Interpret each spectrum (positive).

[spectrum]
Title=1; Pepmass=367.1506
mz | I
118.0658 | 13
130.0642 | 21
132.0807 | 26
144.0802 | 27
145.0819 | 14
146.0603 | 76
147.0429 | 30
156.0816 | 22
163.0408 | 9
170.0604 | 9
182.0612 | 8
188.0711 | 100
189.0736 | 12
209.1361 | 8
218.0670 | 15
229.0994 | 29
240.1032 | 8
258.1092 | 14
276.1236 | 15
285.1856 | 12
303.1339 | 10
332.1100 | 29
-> Mass differences fit CH2O2 + H2O to 303.1339. [M+H]+ of C17H22N2O7; best candidate, uncertain: 1-beta-D-Glucopyranosyl-L-tryptophan, NC(Cc1cn(C2OC(CO)C(O)C(O)C2O)c2ccccc12)C(=O)O. Likely class: Carboxylic acids and derivatives. Retention 0.8 min.
Chance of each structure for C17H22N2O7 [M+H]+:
- 0.53 1-beta-D-Glucopyranosyl-L-tryptophan, NC(Cc1cn(C2OC(CO)C(O)C(O)C2O)c2ccccc12)C(=O)O
- 0.06 O=C(O)C(Cc1c[nH]c2ccccc12)NCC(=O)C(O)C(O)C(O)CO
- 0.41 other

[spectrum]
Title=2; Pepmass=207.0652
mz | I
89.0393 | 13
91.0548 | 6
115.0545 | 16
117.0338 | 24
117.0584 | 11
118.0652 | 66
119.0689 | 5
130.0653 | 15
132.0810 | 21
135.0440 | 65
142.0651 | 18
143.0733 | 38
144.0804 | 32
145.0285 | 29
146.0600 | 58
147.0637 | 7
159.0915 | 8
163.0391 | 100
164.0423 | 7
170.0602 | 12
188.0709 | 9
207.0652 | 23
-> [M+H-H2O]+ of C11H12O5; best candidate, uncertain: 2-hydroxyethyl (E)-3-(3,4-dihydroxyphenyl)prop-2-enoate, O=C(C=Cc1ccc(O)c(O)c1)OCCO. Some main peaks are unassigned, so the spectrum may be mixed. Retention 0.9 min.

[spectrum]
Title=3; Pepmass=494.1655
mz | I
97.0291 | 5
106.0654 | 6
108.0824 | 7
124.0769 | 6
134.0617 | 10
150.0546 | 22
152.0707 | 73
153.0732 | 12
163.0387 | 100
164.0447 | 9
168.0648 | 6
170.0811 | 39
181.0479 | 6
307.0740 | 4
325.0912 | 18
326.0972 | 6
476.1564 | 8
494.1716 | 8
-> Low-mass fragments fit 170.0811 C8H12NO3+, 152.0707 C8H10NO2+, 106.0654 C7H8N+. Retention 3.0 min.

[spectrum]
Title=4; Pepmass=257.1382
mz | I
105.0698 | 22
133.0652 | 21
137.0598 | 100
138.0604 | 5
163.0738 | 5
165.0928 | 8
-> [M+H]+ of C13H20O5; best candidate, uncertain: 2-[4-(3-Hydroxypropyl)-2-methoxyphenoxy]-1,3-propanediol, COc1cc(CCCO)ccc1OC(CO)CO. Retention 3.2 min.
Chance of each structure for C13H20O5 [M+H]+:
- 0.62 2-[4-(3-Hydroxypropyl)-2-methoxyphenoxy]-1,3-propanediol, COc1cc(CCCO)ccc1OC(CO)CO
- 0.38 other

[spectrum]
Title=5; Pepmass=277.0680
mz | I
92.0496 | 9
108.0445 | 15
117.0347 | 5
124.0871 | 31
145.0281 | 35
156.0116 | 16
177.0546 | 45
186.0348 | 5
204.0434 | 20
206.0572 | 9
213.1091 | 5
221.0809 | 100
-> Low-mass fragments fit 124.0871 C6H10N3+, 108.0445 C6H6NO+, 92.0496 C6H6N+. Retention 2.9 min.

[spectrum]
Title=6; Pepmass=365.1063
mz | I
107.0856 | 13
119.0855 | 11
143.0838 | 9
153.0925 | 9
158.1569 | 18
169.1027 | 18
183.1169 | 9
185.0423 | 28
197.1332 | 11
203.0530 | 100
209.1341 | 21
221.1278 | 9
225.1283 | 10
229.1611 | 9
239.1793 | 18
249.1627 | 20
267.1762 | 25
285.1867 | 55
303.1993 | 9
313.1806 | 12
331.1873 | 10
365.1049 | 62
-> Mass differences fit C6H10O5 to 203.0530, C6H12O6 to 185.0423. Ion formula C12H22NaO11+; adduct and structure open. A better scan would help confirm this. Retention 0.5 min.

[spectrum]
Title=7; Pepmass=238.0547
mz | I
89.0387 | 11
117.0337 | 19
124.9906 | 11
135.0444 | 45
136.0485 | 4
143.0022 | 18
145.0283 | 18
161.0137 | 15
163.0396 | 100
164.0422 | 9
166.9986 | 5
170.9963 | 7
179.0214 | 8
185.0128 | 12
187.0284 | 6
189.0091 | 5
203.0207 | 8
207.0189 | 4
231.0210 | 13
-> Reads as calcium adduct ion (CaC7H18O4S+). Retention 2.3 min.

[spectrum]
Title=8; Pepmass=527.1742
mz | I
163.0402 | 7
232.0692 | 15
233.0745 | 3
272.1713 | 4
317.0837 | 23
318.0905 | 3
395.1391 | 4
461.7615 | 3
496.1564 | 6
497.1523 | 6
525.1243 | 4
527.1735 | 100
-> Ion formula C22H32NaO13+; adduct and structure open. A better scan would help confirm this. Retention 2.9 min.

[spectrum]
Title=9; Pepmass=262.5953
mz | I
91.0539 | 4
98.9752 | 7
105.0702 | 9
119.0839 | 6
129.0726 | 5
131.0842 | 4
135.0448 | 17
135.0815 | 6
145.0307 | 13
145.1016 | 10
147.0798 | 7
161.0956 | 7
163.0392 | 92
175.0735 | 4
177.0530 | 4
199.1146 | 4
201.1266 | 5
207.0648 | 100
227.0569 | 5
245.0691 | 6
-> Not annotated. Retention 1.9 min.

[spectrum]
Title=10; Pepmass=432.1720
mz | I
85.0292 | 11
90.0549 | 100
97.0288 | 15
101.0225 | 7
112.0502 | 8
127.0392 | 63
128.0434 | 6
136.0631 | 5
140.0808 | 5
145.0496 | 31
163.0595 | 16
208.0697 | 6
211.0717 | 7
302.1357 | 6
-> Low-mass fragments fit 145.0496 C6H9O4+, 127.0392 C6H7O3+, 90.0549 C3H8NO2+. Retention 0.3 min.

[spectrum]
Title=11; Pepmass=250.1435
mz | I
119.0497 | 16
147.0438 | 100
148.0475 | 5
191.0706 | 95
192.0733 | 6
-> Mass differences fit C3H9N to 191.0706. [M]+ of C14H20NO3; best candidate, uncertain: 4-Coumaroylcholine, C[N+](C)(C)CCOC(=O)C=Cc1ccc(O)cc1. Likely class: Cinnamic acids and derivatives. Retention 1.7 min.
Chance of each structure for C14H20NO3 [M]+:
- 0.61 4-Coumaroylcholine, C[N+](C)(C)CCOC(=O)C=Cc1ccc(O)cc1
- 0.39 other

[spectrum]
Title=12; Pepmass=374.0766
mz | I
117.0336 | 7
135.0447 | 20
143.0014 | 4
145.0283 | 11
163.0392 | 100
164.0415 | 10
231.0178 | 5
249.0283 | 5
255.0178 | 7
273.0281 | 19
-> No confident match or formula. Retention 2.0 min.

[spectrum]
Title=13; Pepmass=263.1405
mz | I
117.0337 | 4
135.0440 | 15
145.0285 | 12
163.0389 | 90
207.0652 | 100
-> Reads as calcium adduct ion (CaC10H25NO4+). Retention 1.2 min.

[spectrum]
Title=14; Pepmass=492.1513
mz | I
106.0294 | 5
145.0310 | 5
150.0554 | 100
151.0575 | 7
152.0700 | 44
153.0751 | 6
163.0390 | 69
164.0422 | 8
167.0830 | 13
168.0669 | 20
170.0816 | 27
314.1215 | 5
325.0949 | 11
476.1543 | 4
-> Ion formula probably C23H26NO11+. Retention 3.0 min.

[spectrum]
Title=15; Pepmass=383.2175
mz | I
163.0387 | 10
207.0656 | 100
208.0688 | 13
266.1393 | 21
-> Tentative formulas, best first: C19H31N2O6+ (90% of fragment height). If right, neutral C19H30N2O6, [M+H]+. Retention 1.0 min.

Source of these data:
Source given for the study: food metagenome
Mass spectrometer: maXis
Preparation in this study: Standard ethanol extraction; C18 reversed-phase UHPLC; Bruker maXis Impact QTOF, positive polarity LC-MS/MS.
Sample metadata: extract: ethanol; method: C18 RP-UHPLC, positive mode, maXis Impact
Data set: GFOP - Food - Plate11 grain nut
Repository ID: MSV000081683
